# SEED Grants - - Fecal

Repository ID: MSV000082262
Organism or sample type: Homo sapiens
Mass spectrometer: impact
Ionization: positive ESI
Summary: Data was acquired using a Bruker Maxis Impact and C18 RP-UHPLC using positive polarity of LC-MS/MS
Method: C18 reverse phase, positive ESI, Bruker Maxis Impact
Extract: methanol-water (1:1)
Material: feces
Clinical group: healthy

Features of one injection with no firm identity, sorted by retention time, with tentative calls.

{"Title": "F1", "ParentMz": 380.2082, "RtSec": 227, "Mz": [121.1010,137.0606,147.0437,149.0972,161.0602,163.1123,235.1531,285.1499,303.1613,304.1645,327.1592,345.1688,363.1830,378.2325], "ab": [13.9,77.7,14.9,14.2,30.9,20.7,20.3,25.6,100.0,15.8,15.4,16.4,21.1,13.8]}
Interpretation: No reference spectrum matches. Formula: undetermined. Mass differences fit NH3 to 363.1830.

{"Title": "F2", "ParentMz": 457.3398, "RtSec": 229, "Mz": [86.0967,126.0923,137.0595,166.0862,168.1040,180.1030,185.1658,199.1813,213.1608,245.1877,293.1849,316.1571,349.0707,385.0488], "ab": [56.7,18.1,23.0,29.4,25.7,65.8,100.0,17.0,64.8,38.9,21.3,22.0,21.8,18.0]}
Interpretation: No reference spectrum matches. Formula: undetermined. By mass alone: 168.1040 C9H14NO2+, 86.0967 C5H12N+. Commonly read as 86.0967 (leucine or isoleucine immonium), though other structures fit.

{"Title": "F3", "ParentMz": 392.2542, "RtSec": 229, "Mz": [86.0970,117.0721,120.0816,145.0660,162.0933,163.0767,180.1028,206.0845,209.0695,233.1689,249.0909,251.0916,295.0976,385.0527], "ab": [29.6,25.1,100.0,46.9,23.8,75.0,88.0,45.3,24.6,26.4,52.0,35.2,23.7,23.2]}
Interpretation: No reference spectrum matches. Formula: undetermined. By mass alone: 120.0816 C8H10N+, 86.0970 C5H12N+. Commonly read as 120.0816 (phenylalanine immonium), 86.0970 (leucine or isoleucine immonium), though other structures fit.

{"Title": "F4", "ParentMz": 383.2555, "RtSec": 231, "Mz": [84.0817,128.1072,130.0867,180.1014,195.1402,209.0698,251.0970,279.0925,297.1015,320.2236,321.2272,341.0933,381.1918,383.2561], "ab": [58.0,21.6,20.3,15.4,25.9,19.5,14.8,22.0,14.9,100.0,18.3,38.0,14.8,93.6], "annotation": ["C5H10N+","C7H14NO+","C6H12NO2+","","C12H19O2+","C10H11NO4+•","","","","C19H30NO3+ loss of CH5NO2","","","","precursor"]}
Interpretation: Best ion formula, uncertain: C20H35N2O5+. Estimated probability 0.53.

{"Title": "F5", "ParentMz": 420.2505, "RtSec": 232, "Mz": [126.0916,128.0713,168.1021,174.1286,180.1032,189.0243,207.0343,216.1382,225.0447,234.1505,235.1542,293.1865,295.1663,359.2324], "ab": [9.3,7.0,16.1,27.7,6.5,7.7,21.3,7.1,27.8,100.0,16.9,5.9,18.0,8.0], "annotation": ["C7H12NO+","C6H10NO2+","C9H14NO2+","C12H16N+","C10H14NO2+","","","C14H18NO+","","C14H20NO2+","","C16H25N2O3+","C15H23N2O4+","C21H31N2O3+ loss of CH3NO2"]}
Interpretation: Best ion formula, uncertain: C22H34N3O5+. Estimated probability 0.76.

{"Title": "F6", "ParentMz": 411.1927, "RtSec": 238, "Mz": [117.0341,119.0498,145.0293,146.0322,147.0448,148.0480,149.0603,177.0558,178.0597,180.1029,235.1461,265.1549,408.2815,409.2206], "ab": [5.9,5.0,40.2,5.5,45.9,7.1,6.8,100.0,9.5,10.6,8.9,5.8,4.1,8.2], "annotation": ["C8H5O+","C8H7O+","C9H5O2+","","C9H7O2+","","C9H9O2+","C10H9O3+","","C10H14NO2+","C13H19N2O2+","C14H21N2O3+","",""]}
Interpretation: [M+H]+ of C23H26N2O5; best candidate, uncertain: COc1cc(C=CC(=O)NCCCCNC(=O)C=Cc2ccc(O)cc2)ccc1O. Likely class: Cinnamic acids and derivatives. Estimated probability 0.70.
Candidates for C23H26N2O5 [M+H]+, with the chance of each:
  COc1cc(C=CC(=O)NCCCCNC(=O)C=Cc2ccc(O)cc2)ccc1O 70%
  Coumaroyl feruloylputrescine, COc1cc(C=CC(=O)N(CCCCN)C(=O)C=Cc2ccc(O)cc2)ccc1O 4%
  other 26%

{"Title": "F7", "ParentMz": 463.1855, "RtSec": 242, "Mz": [110.0726,120.0810,140.0708,156.0771,180.1036,187.0867,233.0810,251.1522,252.1587,272.1778,303.1917,448.1615,461.2980,463.1854], "ab": [8.1,15.9,5.3,5.4,25.6,4.2,5.2,15.6,4.8,5.1,6.1,4.3,45.6,100.0], "annotation": ["","C8H10N+","C7H10NO2+","","C10H14NO2+","C11H11N2O+","","C15H20N2Na+","","","","","","precursor"]}
Interpretation: Ion formula C24H28N2NaO6+; adduct and structure open. Another ion of the same compound would help confirm this. Estimated probability 0.93.

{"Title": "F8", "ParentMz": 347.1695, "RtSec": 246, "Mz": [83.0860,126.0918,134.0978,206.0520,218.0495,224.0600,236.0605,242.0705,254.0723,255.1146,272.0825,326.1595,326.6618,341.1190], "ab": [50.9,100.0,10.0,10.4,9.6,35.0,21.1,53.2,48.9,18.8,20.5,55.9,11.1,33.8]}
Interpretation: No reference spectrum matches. Formula: undetermined. By mass alone: 134.0978 C9H12N+, 83.0860 C6H11+.

{"Title": "F9", "ParentMz": 360.1390, "RtSec": 251, "Mz": [72.0811,99.0267,114.0926,140.0536,143.0737,157.0768,163.0762,174.0386,176.0533,185.0721,223.1244,255.0965,283.0914,284.0939], "ab": [11.9,16.7,13.4,25.4,28.3,34.1,8.3,13.9,26.1,10.7,13.7,26.0,100.0,17.4], "annotation": ["C4H10N+","C5H7S+","C6H12NO+","C7H10NS+","C10H9N+•","C10H9N2+","C10H11O2+","C10H8NS+","C10H10NS+","C11H9N2O+","C15H15N2+","C15H15N2S+","C16H15N2OS+ loss of C2H7NO2",""]}
Interpretation: Ion C18H22N3O3S+, likely [M+H]+ of C18H21N3O3S; structure open. Estimated probability 0.70.

{"Title": "F10", "ParentMz": 269.1197, "RtSec": 260, "Mz": [98.9841,107.0482,119.0863,121.0671,133.0647,147.0810,175.0760,176.0803,209.0966,226.1618,227.1642,249.1470,267.1581,269.1234], "ab": [11.8,10.4,11.3,10.6,18.0,12.0,100.0,10.2,13.7,18.8,10.4,15.6,54.7,13.6], "annotation": ["","","C9H11+","","C9H9O+","C10H11O+","C11H11O2+ loss of C6H6O","","C15H13O+ loss of C2H4O2","","","","",""]}
Interpretation: Best ion formula, uncertain: C17H17O3+. The call may need more than this one scan. Estimated probability 0.54.
Candidates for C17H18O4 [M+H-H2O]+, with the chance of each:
  Diphenolic acid, CC(CCC(=O)O)(c1ccc(O)cc1)c1ccc(O)cc1 24%
  other 76%

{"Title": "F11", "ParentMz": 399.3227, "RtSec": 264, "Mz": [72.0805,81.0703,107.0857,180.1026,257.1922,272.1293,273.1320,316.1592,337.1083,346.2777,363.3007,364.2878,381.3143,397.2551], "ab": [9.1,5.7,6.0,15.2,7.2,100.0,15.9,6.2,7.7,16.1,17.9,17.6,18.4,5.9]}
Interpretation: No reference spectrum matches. Formula: undetermined. Mass differences fit H2O to 381.3143, H2O + NH3 to 364.2878, 2 H2O to 363.3007. By mass alone: 107.0857 C8H11+, 81.0703 C6H9+, 72.0805 C4H10N+.

{"Title": "F12", "ParentMz": 486.2605, "RtSec": 268, "Mz": [126.0928,150.0919,152.0720,166.0878,168.1030,169.1044,180.1032,181.1073,194.0823,195.0872,261.1114,293.1871,305.1870,359.1623], "ab": [5.5,6.3,46.1,15.7,31.4,6.2,100.0,13.2,95.8,15.3,4.9,18.6,5.3,6.5], "annotation": ["C7H12NO+","C9H12NO+","C8H10NO2+","C9H12NO2+","C9H14NO2+","","C10H14NO2+","","C10H12NO3+","","C10H17N2O6+","C16H25N2O3+","C17H25N2O3+","C19H23N2O5+"]}
Interpretation: Ion C26H36N3O6+, likely [M+H]+ of C26H35N3O6; structure open. Estimated probability 0.79.
Candidates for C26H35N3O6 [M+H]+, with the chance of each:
  CCC1C(=O)NC(Cc2[nH]c(Cc3[nH]c(C=O)c(C)c3CCC(=O)O)c(CCC(=O)O)c2C)C1C (in silico) 12%
  other 88%

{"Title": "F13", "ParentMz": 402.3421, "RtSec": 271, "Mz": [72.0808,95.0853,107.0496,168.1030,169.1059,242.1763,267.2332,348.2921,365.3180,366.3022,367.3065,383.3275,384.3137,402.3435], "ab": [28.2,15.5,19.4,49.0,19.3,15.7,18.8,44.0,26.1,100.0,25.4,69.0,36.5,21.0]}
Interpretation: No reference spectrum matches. Formula: undetermined. By mass alone: 72.0808 C4H10N+.

{"Title": "F14", "ParentMz": 382.1556, "RtSec": 271, "Mz": [179.0023,182.0511,183.0514,194.0505,197.0129,215.0241,250.1137,251.1157,295.0873,313.0979,323.0831,341.0907,382.1563], "ab": [4.2,100.0,8.2,24.7,10.5,11.9,74.5,12.1,5.4,6.9,5.6,4.7,10.1], "annotation": ["","C6H8N5S+","C6H7N4O3+","","C6H5N4O2S+","C6H7N4O3S+","C11H16N5S+ from *n1cnc2c(NCC=C(C)C)nc(SC)nc21","","C12H15N4O3S+ loss of C4H9NO","C12H17N4O4S+ loss of C4H7N","C13H15N4O4S+ loss of C3H9N","","precursor"]}
Interpretation: [M+H]+ of C16H23N5O4S, probably CSc1nc(NCC=C(C)C)c2ncn(C3OC(CO)C(O)C3O)c2n1. Likely class: Purine nucleosides. Estimated probability 0.72.
Candidates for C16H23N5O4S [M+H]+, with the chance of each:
  CSc1nc(NCC=C(C)C)c2ncn(C3OC(CO)C(O)C3O)c2n1 72%
  other 28%

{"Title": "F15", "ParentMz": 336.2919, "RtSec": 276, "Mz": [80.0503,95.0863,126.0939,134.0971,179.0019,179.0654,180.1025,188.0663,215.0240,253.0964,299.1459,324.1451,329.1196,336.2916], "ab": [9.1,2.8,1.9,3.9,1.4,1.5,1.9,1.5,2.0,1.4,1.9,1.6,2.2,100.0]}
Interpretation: Ion formula C21H38NO2+; adduct and structure open.
